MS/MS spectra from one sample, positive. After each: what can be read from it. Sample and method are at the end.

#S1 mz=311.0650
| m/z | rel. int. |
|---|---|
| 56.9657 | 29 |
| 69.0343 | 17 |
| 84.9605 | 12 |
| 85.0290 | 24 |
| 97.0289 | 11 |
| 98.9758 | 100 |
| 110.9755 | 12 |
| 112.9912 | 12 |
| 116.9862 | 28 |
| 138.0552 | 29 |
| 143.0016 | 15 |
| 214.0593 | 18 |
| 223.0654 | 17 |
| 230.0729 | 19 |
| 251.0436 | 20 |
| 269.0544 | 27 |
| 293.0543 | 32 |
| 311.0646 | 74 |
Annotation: Losses from the precursor: H2O to 293.0543, C2H2O to 269.0544, C2H4O2 to 251.0436. Low-mass fragments fit 138.0552 C7H8NO2+, 97.0289 C5H5O2+, 85.0290 C4H5O2+. Collision energy 27.5.

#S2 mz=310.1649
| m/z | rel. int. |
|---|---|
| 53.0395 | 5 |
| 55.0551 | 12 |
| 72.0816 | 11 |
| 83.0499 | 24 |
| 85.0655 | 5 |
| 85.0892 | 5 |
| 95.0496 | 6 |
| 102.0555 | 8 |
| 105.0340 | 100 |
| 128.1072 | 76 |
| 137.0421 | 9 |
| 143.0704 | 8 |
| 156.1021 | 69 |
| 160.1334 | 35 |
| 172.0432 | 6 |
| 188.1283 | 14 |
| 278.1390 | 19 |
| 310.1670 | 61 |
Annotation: Ion formula probably C16H24NO5+. Collision energy 27.5.
Peaks:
  310.1670 C16H24NO5+ precursor
  278.1390 C15H20NO4+
  188.1283 C9H18NO3+
  160.1334 C8H18NO2+
  156.1021 C8H14NO2+
  143.0704 C7H11O3+
  128.1072 C7H14NO+
  105.0340 C7H5O+
  102.0555 C4H8NO2+
  95.0496 C6H7O+
  85.0655 C5H9O+
  83.0499 C5H7O+
  72.0816 C4H10N+
  55.0551 C4H7+
  53.0395 C4H5+

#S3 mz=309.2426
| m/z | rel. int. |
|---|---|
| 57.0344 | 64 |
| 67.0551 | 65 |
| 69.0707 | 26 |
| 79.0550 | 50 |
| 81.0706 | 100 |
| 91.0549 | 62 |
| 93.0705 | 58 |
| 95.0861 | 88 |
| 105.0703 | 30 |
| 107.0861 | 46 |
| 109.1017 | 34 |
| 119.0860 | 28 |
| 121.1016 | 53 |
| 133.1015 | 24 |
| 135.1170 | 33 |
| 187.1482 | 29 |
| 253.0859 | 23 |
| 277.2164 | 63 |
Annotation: Tentatively the lipid MG 16:2 (C19H34O4, [M+H-H2O]+). Collision energy 27.5.
Peaks:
  277.2164 C18H29O2+
  135.1170 C10H15+
  133.1015 C10H13+
  121.1016 C9H13+
  119.0860 C9H11+
  109.1017 C8H13+
  107.0861 C8H11+
  105.0703 C8H9+
  95.0861 C7H11+
  93.0705 C7H9+
  91.0549 C7H7+
  81.0706 C6H9+
  79.0550 C6H7+
  69.0707 C5H9+
  67.0551 C5H7+
  57.0344 C3H5O+

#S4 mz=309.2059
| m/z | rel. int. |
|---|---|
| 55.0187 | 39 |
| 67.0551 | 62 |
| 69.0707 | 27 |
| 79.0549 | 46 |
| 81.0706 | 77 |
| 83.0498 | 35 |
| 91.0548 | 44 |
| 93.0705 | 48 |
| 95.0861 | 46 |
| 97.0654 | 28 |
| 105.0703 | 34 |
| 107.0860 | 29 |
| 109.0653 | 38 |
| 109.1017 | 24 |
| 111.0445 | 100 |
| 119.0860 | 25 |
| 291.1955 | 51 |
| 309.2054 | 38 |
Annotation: Tentatively the lipid FA 18:4;O2 (C18H28O4, [M+H]+). Collision energy 27.5.
Peaks:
  309.2054 C18H29O4+ precursor
  291.1955 C18H27O3+
  119.0860 C9H11+
  111.0445 C6H7O2+
  109.1017 C8H13+
  109.0653 C7H9O+
  107.0860 C8H11+
  105.0703 C8H9+
  97.0654 C6H9O+
  95.0861 C7H11+
  93.0705 C7H9+
  91.0548 C7H7+
  83.0498 C5H7O+
  81.0706 C6H9+
  79.0549 C6H7+
  69.0707 C5H9+
  67.0551 C5H7+
  55.0187 C3H3O+

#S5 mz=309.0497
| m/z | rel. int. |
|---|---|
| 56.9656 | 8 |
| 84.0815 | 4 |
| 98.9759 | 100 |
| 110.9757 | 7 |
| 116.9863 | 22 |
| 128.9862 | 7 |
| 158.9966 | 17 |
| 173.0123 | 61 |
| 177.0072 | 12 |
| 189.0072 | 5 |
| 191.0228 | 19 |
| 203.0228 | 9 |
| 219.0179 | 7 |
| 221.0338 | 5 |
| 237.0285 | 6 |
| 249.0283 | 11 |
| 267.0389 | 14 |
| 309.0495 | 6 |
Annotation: Probably not a sample metabolite as such: calcium adduct ion, CaC9H17O9+. Collision energy 27.5.

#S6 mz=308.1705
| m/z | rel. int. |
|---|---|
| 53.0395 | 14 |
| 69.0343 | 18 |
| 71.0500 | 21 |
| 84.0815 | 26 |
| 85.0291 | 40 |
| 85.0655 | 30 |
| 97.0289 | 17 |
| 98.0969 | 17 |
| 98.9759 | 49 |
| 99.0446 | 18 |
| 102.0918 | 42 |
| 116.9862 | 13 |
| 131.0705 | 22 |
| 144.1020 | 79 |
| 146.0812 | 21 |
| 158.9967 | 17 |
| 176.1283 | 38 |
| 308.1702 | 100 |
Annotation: Losses from the precursor: C5H8O4 to 176.1283. Low-mass fragments fit 146.0812 C6H12NO3+, 144.1020 C7H14NO2+, 131.0705 C6H11O3+, 102.0918 C5H12NO+, 99.0446 C5H7O2+, 98.0969 C6H12N+, 97.0289 C5H5O2+. Collision energy 27.5.

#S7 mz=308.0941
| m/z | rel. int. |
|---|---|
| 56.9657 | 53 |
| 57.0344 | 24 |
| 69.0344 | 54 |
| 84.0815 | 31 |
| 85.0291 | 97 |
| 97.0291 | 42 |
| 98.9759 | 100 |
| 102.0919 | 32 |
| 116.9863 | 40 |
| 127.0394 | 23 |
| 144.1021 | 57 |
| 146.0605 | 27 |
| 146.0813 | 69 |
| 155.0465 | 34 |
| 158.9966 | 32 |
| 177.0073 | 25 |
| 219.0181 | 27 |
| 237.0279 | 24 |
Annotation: Low-mass fragments fit 146.0813 C6H12NO3+, 144.1021 C7H14NO2+, 127.0394 C6H7O3+, 102.0919 C5H12NO+. Collision energy 27.5.

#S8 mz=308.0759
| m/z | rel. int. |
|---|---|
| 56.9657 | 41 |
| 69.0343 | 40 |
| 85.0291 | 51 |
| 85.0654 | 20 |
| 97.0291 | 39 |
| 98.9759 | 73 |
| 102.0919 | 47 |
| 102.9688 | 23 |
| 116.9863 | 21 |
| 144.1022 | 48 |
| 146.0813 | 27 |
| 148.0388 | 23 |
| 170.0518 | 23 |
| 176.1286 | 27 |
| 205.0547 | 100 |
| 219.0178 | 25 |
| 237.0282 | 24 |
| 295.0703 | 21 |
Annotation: Low-mass fragments fit 146.0813 C6H12NO3+, 102.0919 C5H12NO+. Collision energy 27.5.

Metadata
Study organism: Amorpha fruticosa
Instrument: Q Exactive
Project: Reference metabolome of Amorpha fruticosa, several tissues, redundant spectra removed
